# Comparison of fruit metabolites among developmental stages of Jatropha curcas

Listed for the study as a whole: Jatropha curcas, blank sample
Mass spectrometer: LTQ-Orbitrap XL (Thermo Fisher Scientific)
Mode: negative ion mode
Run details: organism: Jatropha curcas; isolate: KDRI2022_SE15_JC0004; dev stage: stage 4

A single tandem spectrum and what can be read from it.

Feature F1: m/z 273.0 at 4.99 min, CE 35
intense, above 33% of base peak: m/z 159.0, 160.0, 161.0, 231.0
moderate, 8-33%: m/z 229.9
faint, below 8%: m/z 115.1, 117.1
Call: Likely inorganic or metal-containing ion.
